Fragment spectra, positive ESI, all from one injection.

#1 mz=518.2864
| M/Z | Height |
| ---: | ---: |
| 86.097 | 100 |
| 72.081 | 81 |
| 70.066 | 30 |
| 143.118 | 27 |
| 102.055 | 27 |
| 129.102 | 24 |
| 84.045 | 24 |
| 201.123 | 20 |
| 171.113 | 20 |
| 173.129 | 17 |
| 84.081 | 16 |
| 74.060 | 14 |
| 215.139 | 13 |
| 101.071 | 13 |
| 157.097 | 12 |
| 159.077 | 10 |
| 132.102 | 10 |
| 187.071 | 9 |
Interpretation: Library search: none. Candidate ion formulas, none certain: C27H40N3O7+ (100% of fragment height). Fragments with one fitting formula: 102.055 C4H8NO2+, 101.071 C4H9N2O+, 86.097 C5H12N+, 84.081 C5H10N+, 84.045 C4H6NO+, 74.060 C3H8NO+, 72.081 C4H10N+, 70.066 C4H8N+. RT 1.9 min.

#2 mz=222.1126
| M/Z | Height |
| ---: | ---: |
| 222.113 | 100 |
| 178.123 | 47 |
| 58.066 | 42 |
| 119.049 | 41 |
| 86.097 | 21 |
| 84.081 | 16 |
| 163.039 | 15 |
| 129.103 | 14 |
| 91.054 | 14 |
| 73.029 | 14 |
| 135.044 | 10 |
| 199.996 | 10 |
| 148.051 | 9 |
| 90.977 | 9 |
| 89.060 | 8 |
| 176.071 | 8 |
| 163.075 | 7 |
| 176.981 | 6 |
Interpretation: Best ion formula, uncertain: C12H16NO3+. Estimated probability 0.90. RT 1.7 min.

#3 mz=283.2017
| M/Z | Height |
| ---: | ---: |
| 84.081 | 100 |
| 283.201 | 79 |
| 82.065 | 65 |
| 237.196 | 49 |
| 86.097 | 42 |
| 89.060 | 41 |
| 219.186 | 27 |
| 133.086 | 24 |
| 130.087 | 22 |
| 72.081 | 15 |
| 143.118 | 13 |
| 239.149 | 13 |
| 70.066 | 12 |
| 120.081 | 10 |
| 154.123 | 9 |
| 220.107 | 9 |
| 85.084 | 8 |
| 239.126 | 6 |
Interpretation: Ion formula C15H27N2O3+; adduct and structure open. Likely class: Carboxylic acids and derivatives. This scan alone may not settle the call. Estimated probability 0.96. RT 2.2 min.

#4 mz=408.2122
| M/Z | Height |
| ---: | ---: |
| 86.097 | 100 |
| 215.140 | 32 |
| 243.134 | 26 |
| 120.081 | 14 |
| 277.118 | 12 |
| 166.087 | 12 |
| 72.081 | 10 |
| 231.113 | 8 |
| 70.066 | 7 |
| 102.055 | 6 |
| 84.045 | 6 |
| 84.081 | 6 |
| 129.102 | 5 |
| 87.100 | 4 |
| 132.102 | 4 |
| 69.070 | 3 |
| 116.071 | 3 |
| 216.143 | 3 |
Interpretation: Tentatively Ile-Glu-Phe, CCC(C)C(N)C(=O)NC(CCC(=O)O)C(=O)NC(Cc1ccccc1)C(=O)O or a related isomer (C20H29N3O6, [M+H]+). Estimated probability 0.52. RT 2.4 min.
Structure candidates for C20H29N3O6 [M+H]+, most likely first: Ile-Glu-Phe, CCC(C)C(N)C(=O)NC(CCC(=O)O)C(=O)NC(Cc1ccccc1)C(=O)O 34% | Leu-Glu-Phe, CC(C)CC(N)C(=O)NC(CCC(=O)O)C(=O)NC(Cc1ccccc1)C(=O)O 9% | Glu-Ile-Phe, CCC(C)C(NC(=O)C(N)CCC(=O)O)C(=O)NC(Cc1ccccc1)C(=O)O 4% | other 53%

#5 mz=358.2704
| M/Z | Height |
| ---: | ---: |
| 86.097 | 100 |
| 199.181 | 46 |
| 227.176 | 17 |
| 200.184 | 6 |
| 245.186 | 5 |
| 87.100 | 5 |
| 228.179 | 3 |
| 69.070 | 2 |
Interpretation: C18H36N3O4+; most likely C18H35N3O4 as [M+H]+. No structure assigned. Estimated probability 0.99. RT 2.6 min.
Structure candidates for C18H35N3O4 [M+H]+, most likely first: Leu-leu-leu, CC(C)CC(N)C(=O)NC(CC(C)C)C(=O)NC(CC(C)C)C(=O)O 15% | Ile-Ile-Ile, CCC(C)C(N)C(=O)NC(C(=O)NC(C(=O)O)C(C)CC)C(C)CC 4% | other 81%

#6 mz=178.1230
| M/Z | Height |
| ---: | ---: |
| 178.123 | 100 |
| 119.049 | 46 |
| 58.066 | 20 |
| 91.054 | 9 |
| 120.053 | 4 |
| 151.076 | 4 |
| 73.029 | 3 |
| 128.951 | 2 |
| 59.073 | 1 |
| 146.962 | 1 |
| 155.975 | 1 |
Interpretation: [M]+ of C11H16NO, probably trimethyl(phenacyl)azanium, C[N+](C)(C)CC(=O)c1ccccc1. This scan alone may not settle the call. Estimated probability 0.72. RT 1.9 min.
Structure candidates for C11H16NO [M]+, most likely first: trimethyl(phenacyl)azanium, C[N+](C)(C)CC(=O)c1ccccc1 72% | other 28%

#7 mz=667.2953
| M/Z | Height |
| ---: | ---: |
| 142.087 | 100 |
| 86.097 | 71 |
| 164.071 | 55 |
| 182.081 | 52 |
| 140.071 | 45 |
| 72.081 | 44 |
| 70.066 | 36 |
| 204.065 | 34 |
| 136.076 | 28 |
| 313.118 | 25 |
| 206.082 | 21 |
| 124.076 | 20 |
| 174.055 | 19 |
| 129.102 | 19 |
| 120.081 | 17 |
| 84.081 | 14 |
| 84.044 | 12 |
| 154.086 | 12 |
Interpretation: Fragments: 182.081 C9H12NO3+, 164.071 C9H10NO2+, 142.087 C7H12NO2+, 140.071 C7H10NO2+, 86.097 C5H12N+, 72.081 C4H10N+. Best ion formula, uncertain: C34H43N4O10+. Estimated probability 0.59. RT 2.4 min.

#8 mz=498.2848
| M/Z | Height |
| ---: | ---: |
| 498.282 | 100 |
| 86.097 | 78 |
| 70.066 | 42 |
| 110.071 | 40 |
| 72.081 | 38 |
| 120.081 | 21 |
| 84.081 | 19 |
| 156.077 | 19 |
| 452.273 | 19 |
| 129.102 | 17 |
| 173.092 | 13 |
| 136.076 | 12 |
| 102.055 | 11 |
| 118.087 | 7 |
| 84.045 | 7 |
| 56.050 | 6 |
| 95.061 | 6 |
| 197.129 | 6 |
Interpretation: Best ion formula, uncertain: C29H40NO6+. This spectrum alone may not be enough to confirm it. Estimated probability 0.74. RT 2.4 min.

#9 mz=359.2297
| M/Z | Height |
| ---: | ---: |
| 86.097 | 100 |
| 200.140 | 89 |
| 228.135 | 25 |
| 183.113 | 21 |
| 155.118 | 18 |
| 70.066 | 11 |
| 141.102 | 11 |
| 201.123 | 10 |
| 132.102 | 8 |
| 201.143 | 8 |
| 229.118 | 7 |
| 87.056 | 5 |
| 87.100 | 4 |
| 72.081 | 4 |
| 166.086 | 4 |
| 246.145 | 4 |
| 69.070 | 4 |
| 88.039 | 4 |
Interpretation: Tentatively Asn-Leu-Ile, CCC(C)C(NC(=O)C(CC(C)C)NC(=O)C(N)CC(N)=O)C(=O)O or a related isomer (C16H30N4O5, [M+H]+). Likely class: Polypeptides. Estimated probability 0.52. RT 2.2 min.

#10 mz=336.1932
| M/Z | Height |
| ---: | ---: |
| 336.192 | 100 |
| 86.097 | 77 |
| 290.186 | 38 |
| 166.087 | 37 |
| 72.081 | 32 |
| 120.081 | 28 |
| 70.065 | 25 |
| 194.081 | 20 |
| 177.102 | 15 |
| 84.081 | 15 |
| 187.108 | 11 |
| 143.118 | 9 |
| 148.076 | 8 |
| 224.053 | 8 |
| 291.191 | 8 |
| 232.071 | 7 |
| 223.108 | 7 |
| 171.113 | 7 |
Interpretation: C17H26N3O4+; most likely C17H25N3O4 as [M+H]+. No structure assigned. Estimated probability 0.83. RT 2.4 min.
Structure candidates for C17H25N3O4 [M+H]+, most likely first: Gly-Leu-Phe, CC(C)CC(NC(=O)CN)C(=O)NC(Cc1ccccc1)C(=O)O 4% | Ile-Gly-Phe, CCC(C)C(N)C(=O)NCC(=O)NC(Cc1ccccc1)C(=O)O 4% | Leu-Gly-Phe, CC(C)CC(N)C(=O)NCC(=O)NC(Cc1ccccc1)C(=O)O 3% | other 89%

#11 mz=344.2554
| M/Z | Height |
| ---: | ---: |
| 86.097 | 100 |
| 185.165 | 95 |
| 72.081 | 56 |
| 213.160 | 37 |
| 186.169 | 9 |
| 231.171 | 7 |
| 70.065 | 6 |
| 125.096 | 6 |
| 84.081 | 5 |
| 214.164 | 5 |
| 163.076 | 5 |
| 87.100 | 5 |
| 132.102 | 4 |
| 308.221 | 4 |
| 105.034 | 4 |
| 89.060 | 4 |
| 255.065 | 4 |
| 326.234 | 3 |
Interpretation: Tentatively Val-Leu-Ile, CCC(C)C(NC(=O)C(CC(C)C)NC(=O)C(N)C(C)C)C(=O)O or a related isomer (C17H33N3O4, [M+H]+). Likely class: Polypeptides. Estimated probability 0.52. RT 2.5 min.
Structure candidates for C17H33N3O4 [M+H]+, most likely first: Val-Ile-Ile, CCC(C)C(NC(=O)C(NC(=O)C(N)C(C)C)C(C)CC)C(=O)O 6% | Val-Ile-Leu, CCC(C)C(NC(=O)C(N)C(C)C)C(=O)NC(CC(C)C)C(=O)O 4% | Val-Leu-Ile, CCC(C)C(NC(=O)C(CC(C)C)NC(=O)C(N)C(C)C)C(=O)O 3% | other 87%

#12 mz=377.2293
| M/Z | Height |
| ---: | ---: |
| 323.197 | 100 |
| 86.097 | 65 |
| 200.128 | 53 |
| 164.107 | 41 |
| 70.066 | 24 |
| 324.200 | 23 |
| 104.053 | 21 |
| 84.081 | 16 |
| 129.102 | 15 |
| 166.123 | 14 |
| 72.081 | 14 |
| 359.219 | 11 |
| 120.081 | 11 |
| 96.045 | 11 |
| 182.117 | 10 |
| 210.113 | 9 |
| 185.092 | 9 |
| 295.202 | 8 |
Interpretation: C17H33N2O7+; most likely C17H32N2O7 as [M+H]+. No structure assigned. Estimated probability 0.89. RT 2.0 min.

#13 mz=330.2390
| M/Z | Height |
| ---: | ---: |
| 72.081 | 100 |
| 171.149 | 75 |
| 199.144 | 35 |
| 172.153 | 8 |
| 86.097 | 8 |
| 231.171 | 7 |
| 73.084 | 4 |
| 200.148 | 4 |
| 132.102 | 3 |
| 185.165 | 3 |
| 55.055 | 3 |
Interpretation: Main product ions: 199.144 C10H19N2O2+, 171.149 C9H19N2O+, 72.081 C4H10N+. C16H32N3O4+; most likely C16H31N3O4 as [M+H]+. No structure assigned. Estimated probability 0.99. RT 2.1 min.
Structure candidates for C16H31N3O4 [M+H]+, most likely first: Val-Val-Leu, CC(C)CC(NC(=O)C(NC(=O)C(N)C(C)C)C(C)C)C(=O)O 29% | Val-Val-Ile, CCC(C)C(NC(=O)C(NC(=O)C(N)C(C)C)C(C)C)C(=O)O 18% | other 53%

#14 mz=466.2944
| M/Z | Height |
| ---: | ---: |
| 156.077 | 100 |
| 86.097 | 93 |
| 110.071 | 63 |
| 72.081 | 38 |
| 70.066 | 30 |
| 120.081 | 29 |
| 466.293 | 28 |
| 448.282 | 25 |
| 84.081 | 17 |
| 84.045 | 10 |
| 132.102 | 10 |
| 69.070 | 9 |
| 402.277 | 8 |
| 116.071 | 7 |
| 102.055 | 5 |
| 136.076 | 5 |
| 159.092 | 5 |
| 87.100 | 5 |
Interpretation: Best ion formula, uncertain: C24H40N3O6+. Estimated probability 0.53. RT 2.7 min.

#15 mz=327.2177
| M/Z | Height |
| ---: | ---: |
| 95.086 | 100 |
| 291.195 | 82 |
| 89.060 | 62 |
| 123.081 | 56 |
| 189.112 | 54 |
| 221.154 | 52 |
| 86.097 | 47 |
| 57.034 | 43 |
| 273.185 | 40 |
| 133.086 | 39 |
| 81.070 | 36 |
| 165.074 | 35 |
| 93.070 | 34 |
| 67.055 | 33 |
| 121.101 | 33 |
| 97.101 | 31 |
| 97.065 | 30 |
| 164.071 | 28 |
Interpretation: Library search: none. No confident formula. Fragments with one fitting formula: 121.101 C9H13+, 95.086 C7H11+, 93.070 C7H9+, 89.060 C4H9O2+, 86.097 C5H12N+, 81.070 C6H9+, 67.055 C5H7+, 57.034 C3H5O+. RT 2.6 min.

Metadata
Organism or sample type: Mus musculus
Instrument: Q Exactive
Method: C18 UHPLC, Q Exactive, positive mode
Material: feces
Strain: C57BL/6N
Data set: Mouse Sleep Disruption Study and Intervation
